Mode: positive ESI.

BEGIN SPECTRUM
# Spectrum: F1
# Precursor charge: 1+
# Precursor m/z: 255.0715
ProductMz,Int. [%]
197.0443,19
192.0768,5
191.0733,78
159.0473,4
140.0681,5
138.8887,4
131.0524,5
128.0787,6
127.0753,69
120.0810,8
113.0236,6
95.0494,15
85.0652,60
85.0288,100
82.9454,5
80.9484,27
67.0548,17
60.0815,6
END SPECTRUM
Tentative formulas, best first: C9H19O4S2+ (score 0.75, explains 57%). Top candidate: [M+H]+ of C9H18O4S2. If C9H19O4S2+: main product ions: 191.0733 C8H15O3S+, 131.0524 C6H11OS+, 127.0753 C7H11O2+, 113.0236 C5H5O3+, 95.0494 C6H7O+, 85.0652 C5H9O+, 85.0288 C4H5O2+, 67.0548 C5H7+. It comes off at 0.5 min.

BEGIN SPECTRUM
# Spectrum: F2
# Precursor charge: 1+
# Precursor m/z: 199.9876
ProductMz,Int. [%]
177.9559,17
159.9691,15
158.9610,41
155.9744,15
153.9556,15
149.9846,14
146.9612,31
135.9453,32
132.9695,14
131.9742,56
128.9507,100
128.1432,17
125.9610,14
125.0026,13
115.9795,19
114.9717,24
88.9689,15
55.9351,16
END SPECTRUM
Reads as inorganic or metal-containing ion. Estimated probability 0.80. It comes off at 0.5 min.

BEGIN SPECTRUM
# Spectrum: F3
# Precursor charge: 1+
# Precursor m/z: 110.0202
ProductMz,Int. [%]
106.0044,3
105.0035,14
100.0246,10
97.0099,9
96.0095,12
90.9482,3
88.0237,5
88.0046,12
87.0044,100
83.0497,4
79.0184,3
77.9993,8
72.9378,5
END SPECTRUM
Likely magnesium adduct ion: MgC2H4N3O+. Estimated probability 0.91. It comes off at 0.6 min.

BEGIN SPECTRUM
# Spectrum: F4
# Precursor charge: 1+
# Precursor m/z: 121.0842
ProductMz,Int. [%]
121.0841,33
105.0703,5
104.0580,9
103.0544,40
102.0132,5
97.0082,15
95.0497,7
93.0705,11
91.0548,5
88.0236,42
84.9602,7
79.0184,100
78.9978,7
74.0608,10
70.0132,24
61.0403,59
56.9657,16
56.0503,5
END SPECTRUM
No confident match or formula. It comes off at 0.6 min.

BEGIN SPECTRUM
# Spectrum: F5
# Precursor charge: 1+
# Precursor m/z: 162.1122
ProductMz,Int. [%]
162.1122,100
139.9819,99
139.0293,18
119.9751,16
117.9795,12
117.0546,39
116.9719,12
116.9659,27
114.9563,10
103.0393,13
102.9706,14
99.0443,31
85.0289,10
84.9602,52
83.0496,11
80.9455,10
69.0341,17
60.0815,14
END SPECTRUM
The ion is C7H16NO3+. Some main peaks are unassigned, so the spectrum may be mixed. It comes off at 0.6 min.

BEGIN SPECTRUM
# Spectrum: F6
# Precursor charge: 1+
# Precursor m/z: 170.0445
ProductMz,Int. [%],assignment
152.0340,5,C7H6NO3+ (loss of H2O)
148.9767,7,
142.1463,3,
130.9663,6,
125.0425,3,
124.0393,43,C6H6NO2+ (loss of CH2O2)
100.1123,15,
96.0164,6,
95.0131,100,C5H3O2+ (loss of C2H5NO2)
END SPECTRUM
[M+H]+ of C7H7NO4; best candidate, uncertain: N-(2-furoyl)glycine, O=C(O)CNC(=O)c1ccco1. Estimated probability 0.64. It comes off at 0.6 min.
Structure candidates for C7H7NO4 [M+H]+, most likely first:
N-(2-furoyl)glycine, O=C(O)CNC(=O)c1ccco1, p=0.64
other, p=0.36

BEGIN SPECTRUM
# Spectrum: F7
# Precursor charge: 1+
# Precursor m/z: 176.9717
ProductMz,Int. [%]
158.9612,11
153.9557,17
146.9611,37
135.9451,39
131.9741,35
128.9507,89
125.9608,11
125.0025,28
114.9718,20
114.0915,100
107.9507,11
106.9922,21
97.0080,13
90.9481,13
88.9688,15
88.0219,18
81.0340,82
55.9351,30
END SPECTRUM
Reads as inorganic or metal-containing ion. Estimated probability 0.80. It comes off at 0.6 min.

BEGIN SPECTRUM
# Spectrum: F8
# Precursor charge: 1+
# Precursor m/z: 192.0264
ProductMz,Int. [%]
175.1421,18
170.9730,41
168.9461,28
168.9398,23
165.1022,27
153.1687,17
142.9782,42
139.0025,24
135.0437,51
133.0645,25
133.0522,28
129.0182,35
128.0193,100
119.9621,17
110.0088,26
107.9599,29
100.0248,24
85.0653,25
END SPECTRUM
The ion is C7H7NNaO4+. Another ion of the same compound would help confirm this. Some main peaks are unassigned, so the spectrum may be mixed. It comes off at 0.6 min.

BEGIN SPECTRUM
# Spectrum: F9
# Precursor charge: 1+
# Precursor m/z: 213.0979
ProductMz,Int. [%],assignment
195.1122,4,
186.1063,7,
185.1030,100,C7H13N4O2+ (loss of CO)
177.1019,4,
172.9771,4,
170.0793,30,C6H10N4O2+•
168.0290,3,
149.9402,7,
139.0023,14,
131.9298,5,
113.0400,3,
100.1125,5,
88.0761,19,C4H10NO+
72.0814,4,
62.9825,3,
END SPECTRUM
[M+H]+ of C8H12N4O3; best candidate, uncertain: CN(C=O)c1c(N)n(C)c(=O)n(C)c1=O. Estimated probability 0.64. It comes off at 0.6 min.
Structure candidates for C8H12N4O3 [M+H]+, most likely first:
CN(C=O)c1c(N)n(C)c(=O)n(C)c1=O, p=0.64
other, p=0.36

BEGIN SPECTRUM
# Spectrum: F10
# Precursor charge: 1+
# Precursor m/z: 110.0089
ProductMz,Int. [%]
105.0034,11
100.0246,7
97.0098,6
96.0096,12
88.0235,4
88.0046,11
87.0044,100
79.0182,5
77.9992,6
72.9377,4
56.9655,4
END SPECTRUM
Likely magnesium adduct ion: MgC3H4NO2+. Estimated probability 0.94. It comes off at 0.6 min.

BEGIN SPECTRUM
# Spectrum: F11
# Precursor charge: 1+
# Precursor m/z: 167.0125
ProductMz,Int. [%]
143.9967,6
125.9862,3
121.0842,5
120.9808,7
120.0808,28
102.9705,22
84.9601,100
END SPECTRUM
Likely calcium adduct ion: CaC5H7N2O2+. Estimated probability 0.86. It comes off at 0.6 min.

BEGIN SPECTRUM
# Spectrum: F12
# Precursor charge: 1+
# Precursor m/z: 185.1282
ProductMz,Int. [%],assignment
185.1281,21,C9H17N2O2+ precursor
163.9399,5,
143.1177,15,C7H15N2O+ (loss of C2H2O)
127.0946,9,
126.0913,100,C7H12NO+ (loss of C2H5NO)
125.1073,26,C7H13N2+ (loss of C2H4O2)
117.9797,9,
116.9719,3,
100.0760,6,C5H10NO+ (loss of C4H7NO)
98.0603,5,C5H8NO+ (loss of C4H9NO)
84.9601,7,
55.9351,4,
END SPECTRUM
[M+H]+ of C9H16N2O2; best candidate, uncertain: N-[3-(2-oxopyrrolidin-1-yl)propyl]acetamide, CC(=O)NCCCN1CCCC1=O. Estimated probability 0.51. It comes off at 0.6 min.
Structure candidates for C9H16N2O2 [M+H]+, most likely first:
N-[3-(2-oxopyrrolidin-1-yl)propyl]acetamide, CC(=O)NCCCN1CCCC1=O, p=0.51
other, p=0.49

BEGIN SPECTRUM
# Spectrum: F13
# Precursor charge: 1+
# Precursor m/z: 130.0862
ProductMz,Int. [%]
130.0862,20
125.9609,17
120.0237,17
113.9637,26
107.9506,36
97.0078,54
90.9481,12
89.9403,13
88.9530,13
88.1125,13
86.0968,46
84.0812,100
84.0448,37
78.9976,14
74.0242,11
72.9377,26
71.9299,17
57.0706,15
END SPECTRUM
The ion is C6H12NO2+. It comes off at 0.7 min.

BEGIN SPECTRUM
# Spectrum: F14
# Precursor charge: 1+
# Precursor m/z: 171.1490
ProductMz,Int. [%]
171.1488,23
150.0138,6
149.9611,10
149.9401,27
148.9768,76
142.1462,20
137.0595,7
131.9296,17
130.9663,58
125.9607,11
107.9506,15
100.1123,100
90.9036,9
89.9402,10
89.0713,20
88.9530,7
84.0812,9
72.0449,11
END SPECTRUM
Ion C9H19N2O+, likely [M+H]+ of C9H18N2O; structure open. Some main peaks are unassigned, so the spectrum may be mixed. It comes off at 0.7 min.

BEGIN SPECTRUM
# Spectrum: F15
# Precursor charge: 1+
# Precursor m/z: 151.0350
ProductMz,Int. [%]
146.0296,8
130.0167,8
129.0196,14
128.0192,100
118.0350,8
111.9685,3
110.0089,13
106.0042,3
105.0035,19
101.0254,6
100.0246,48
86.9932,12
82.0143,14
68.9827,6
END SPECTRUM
Likely magnesium adduct ion: MgC5H7N2O2+. Estimated probability 0.79. It comes off at 0.7 min.

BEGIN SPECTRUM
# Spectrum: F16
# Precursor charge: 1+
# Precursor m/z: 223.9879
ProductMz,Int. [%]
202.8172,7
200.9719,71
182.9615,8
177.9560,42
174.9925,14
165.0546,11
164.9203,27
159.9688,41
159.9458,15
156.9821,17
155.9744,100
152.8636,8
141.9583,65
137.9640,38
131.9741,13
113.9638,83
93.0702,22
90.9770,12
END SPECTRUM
Reads as inorganic or metal-containing ion. Estimated probability 0.80. It comes off at 0.7 min.

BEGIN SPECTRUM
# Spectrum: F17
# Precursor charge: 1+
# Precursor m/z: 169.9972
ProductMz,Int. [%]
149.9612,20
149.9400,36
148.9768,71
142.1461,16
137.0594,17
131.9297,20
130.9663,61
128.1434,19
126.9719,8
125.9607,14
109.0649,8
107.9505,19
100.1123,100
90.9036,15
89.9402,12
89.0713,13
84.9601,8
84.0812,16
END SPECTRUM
Not annotated. It comes off at 0.7 min.

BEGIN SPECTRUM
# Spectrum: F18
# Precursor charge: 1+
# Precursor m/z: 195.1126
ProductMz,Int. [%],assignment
195.1125,100,C10H15N2O2+ precursor
179.0700,28,
172.9772,14,
161.0593,9,
150.0911,46,C9H12NO+ (loss of CH3NO)
149.9613,17,
138.1276,6,
137.0596,44,C8H9O2+ (loss of C2H6N2)
135.0438,9,C8H7O2+ (loss of C2H8N2)
133.0645,16,C9H9O+ (loss of CH6N2O)
131.9507,10,
126.9719,11,
121.0284,62,C7H5O2+ (loss of C3H10N2)
113.9638,6,
103.9562,6,
98.0602,16,C5H8NO+ (loss of C5H7NO)
80.9482,7,
70.0657,43,C4H8N+
END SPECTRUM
Ion C10H15N2O2+, likely [M+H]+ of C10H14N2O2; structure open. Estimated probability 0.86. It comes off at 0.7 min.
Structure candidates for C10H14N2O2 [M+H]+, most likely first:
O=C1C2CCCN2C(=O)C2CCCN12, p=0.48
C=CCC1NC(=O)C2CCCN2C1=O, p=0.05
other, p=0.47

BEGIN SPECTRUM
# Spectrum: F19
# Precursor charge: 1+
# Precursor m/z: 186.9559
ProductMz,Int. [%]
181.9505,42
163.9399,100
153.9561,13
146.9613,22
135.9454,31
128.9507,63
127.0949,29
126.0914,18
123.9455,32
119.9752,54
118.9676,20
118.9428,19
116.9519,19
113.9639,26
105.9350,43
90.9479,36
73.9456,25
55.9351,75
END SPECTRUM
Reads as inorganic or metal-containing ion. Estimated probability 0.80. It comes off at 0.8 min.

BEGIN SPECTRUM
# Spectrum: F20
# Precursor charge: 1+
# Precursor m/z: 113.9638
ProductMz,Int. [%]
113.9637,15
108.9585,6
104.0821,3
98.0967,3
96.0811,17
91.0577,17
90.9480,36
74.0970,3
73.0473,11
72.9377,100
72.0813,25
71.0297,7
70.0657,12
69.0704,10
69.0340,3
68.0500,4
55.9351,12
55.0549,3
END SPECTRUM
Likely iron adduct ion: FeC2H4NO+. Estimated probability 0.97. It comes off at 0.8 min.

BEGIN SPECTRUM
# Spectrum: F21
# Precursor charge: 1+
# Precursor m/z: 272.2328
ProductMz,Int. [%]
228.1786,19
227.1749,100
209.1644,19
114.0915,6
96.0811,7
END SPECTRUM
Tentative formulas, best first: C14H30N3O2+ (score 0.74, explains 71%). Top candidate: [M+H]+ of C14H29N3O2. If C14H30N3O2+: fragments: 227.1749 C12H23N2O2+, 209.1644 C12H21N2O+, 114.0915 C6H12NO+, 96.0811 C6H10N+. Mass differences fit C2H7N to 227.1749. It comes off at 0.9 min.

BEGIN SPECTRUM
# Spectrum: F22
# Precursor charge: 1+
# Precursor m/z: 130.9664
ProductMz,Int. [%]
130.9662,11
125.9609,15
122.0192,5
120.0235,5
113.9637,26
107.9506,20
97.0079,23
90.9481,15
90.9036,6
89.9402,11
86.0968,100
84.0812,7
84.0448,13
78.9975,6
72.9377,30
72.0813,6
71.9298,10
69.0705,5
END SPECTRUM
Likely iron adduct ion: FeC2H5NO2+. Estimated probability 0.97. It comes off at 0.9 min.

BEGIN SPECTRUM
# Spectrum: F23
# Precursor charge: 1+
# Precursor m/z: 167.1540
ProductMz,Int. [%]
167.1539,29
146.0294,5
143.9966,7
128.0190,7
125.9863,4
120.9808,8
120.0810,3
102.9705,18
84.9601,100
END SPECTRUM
Tentative composition C10H19N2+. The call may need more than this one scan. Some main peaks are unassigned, so the spectrum may be mixed. It comes off at 0.9 min.

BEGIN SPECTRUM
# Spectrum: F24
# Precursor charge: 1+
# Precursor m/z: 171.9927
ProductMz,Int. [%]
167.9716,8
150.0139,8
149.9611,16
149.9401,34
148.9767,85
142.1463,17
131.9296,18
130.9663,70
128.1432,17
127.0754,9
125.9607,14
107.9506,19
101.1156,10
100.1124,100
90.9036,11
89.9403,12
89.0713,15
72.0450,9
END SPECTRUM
Reads as inorganic or metal-containing ion. Estimated probability 0.80. It comes off at 0.9 min.

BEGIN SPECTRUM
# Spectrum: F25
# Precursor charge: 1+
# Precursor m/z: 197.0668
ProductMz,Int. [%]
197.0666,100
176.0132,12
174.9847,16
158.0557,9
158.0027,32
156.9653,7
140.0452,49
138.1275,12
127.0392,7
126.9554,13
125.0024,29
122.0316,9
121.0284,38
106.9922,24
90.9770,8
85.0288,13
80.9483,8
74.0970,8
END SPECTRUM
Ion C7H9N4O3+, likely [M+H]+ of C7H8N4O3; structure open. It comes off at 0.9 min.

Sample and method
Source: Homo sapiens
MS platform: Q Exactive
Study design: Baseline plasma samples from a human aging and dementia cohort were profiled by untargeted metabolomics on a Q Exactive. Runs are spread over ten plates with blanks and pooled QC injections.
Material: blood plasma
Project: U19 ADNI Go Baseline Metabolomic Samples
Keywords: plasma
Repository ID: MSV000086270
